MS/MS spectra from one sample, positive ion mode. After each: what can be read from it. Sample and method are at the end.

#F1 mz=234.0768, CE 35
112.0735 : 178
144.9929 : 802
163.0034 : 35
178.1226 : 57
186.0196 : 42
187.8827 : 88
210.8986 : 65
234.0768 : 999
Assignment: [M+Na]+ of C7H17NO4S; best candidate, uncertain: C[N+](C)(CCO)CCCS(=O)(=O)[O-]. Likely class: Organic sulfonic acids and derivatives. It comes off at 6.7 min.
Chance of each structure for C7H17NO4S [M+Na]+: 0.54 C[N+](C)(CCO)CCCS(=O)(=O)[O-]; 0.46 other
Fragment ions: 112.0735: C4H11NNaO+ (C3H6O3S lost); 144.9929: C3H6NaO3S+ (C4H11NO lost); 163.0034: C3H8NaO4S+ (C4H9N lost); 234.0768: precursor

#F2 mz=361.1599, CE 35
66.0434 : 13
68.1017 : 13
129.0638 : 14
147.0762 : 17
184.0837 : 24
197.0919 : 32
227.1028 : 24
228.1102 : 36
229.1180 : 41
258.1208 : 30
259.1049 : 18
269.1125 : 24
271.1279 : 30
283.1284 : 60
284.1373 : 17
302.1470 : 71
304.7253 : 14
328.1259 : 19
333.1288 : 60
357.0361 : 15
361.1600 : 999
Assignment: Tentative composition C15H25N2O8+. It comes off at 6.7 min.
Chance of each structure for C15H24N2O8 [M+H]+: 0.15 COC1=C(NC=C(O)CO)CC(O)(CO)CC1=NC(C(=O)O)C(C)O (in silico); 0.85 other
Fragment ions: 147.0762: C5H11N2O3+; 184.0837: C8H12N2O3+•; 197.0919: C9H13N2O3+ (C6H12O5 lost); 227.1028: C10H15N2O4+ (C5H10O4 lost); 228.1102: C10H16N2O4+•; 229.1180: C10H17N2O4+ (C5H8O4 lost); 258.1208: C11H18N2O5+•; 259.1049: C11H17NO6+•; 284.1373: C13H20N2O5+•; 302.1470: C13H22N2O6+•; 361.1600: precursor

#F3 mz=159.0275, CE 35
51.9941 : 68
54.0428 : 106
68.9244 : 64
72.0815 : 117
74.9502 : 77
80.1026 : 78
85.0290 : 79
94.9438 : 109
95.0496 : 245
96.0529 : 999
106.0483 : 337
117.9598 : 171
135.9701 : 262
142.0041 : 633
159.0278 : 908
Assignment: Ion formula C5H4N4NaO+; adduct and structure open. This ion alone may not settle the call. Much of the strong signal is not assigned to this ion. It comes off at 6.7 min.

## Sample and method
MS platform: Q Exactive
Sample: dose: 90 nM; material: marine particulate matter on filter; time: 48 hours; treatment: 13C7,15N-labelled homarine; setting: Puget Sound seawater, 8 m depth, summer; method: HILIC positive mode DDA; latitude and longitude as deposited: 48.15 N, 123.01 W
Study: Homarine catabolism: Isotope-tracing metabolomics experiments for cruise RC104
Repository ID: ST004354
